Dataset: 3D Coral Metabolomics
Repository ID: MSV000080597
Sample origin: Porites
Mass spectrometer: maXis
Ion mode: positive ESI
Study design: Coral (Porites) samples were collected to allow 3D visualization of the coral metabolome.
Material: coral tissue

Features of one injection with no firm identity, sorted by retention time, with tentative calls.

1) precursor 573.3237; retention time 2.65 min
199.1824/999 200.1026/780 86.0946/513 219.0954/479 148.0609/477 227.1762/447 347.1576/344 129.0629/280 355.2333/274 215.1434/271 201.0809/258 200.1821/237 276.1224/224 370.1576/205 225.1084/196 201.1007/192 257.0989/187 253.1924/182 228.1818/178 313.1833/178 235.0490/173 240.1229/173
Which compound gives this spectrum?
Tentative composition C25H45N6O9+.
Peak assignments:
  370.1576 C11H24N5O9+
  347.1576 C13H23N4O7+
  253.1924 C14H25N2O2+
  227.1762 C12H23N2O2+
  215.1434 C15H19O+
  200.1026 C8H14N3O3+

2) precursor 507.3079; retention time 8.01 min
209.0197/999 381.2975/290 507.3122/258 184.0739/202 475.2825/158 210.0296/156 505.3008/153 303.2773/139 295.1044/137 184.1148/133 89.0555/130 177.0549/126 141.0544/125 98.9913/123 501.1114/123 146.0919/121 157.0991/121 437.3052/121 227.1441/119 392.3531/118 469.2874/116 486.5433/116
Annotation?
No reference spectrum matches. No confident formula. Mass differences fit CH4O to 475.2825.

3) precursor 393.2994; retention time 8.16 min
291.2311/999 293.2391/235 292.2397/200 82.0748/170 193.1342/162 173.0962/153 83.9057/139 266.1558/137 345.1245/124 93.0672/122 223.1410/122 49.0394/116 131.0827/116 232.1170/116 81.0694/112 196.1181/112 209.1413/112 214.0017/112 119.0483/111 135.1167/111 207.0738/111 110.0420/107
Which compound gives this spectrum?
Tentative composition C24H41O4+. Some main peaks are unassigned, so the spectrum may be mixed.

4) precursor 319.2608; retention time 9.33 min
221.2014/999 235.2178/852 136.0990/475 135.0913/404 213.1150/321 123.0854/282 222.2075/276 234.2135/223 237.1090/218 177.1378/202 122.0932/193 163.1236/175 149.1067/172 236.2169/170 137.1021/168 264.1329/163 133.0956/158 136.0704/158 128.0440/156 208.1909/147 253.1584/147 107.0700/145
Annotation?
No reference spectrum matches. No confident formula. By mass alone: 107.0700 C4H11O3+.

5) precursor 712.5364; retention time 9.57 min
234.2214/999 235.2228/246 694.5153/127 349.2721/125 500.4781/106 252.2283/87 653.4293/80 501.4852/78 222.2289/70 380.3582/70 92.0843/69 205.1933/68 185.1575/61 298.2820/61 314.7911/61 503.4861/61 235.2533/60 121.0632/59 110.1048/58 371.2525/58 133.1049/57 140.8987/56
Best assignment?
Tentatively the lipid HexCer 34:3;O3 (C40H73NO9, [M+H]+).
Peak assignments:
  503.4861 C34H63O2+
  501.4852 C31H65O4+
  349.2721 C22H37O3+
  234.2214 C16H28N+

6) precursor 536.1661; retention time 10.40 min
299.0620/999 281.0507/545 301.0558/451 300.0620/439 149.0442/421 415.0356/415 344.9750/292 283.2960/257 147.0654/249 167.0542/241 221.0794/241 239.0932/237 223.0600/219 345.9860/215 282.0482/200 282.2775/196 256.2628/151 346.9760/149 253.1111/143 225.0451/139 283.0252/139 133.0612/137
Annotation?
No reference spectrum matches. No confident formula.

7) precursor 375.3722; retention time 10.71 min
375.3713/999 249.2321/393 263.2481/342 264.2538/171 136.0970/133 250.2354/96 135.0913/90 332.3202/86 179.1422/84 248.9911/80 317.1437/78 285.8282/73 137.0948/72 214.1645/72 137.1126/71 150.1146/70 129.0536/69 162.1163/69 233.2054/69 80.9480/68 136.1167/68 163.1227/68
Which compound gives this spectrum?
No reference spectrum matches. Tentative formulas, best first: C25H47N2+ 0.27. By mass alone: 163.1227 C10H15N2+, 136.0970 C5H14NO3+, 135.0913 C8H11N2+.

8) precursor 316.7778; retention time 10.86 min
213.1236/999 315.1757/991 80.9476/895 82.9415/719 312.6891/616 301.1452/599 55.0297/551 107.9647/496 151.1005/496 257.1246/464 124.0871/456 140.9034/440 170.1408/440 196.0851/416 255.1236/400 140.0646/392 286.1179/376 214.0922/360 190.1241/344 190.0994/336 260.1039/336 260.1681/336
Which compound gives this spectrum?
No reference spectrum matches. No confident formula. By mass alone: 55.0297 C2H3N2+.

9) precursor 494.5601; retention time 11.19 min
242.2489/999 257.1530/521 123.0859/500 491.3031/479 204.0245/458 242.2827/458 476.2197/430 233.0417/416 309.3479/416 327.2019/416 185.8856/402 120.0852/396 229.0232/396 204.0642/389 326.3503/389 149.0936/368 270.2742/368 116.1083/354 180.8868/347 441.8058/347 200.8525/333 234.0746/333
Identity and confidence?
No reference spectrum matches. No confident formula. By mass alone: 116.1083 C6H14NO+.
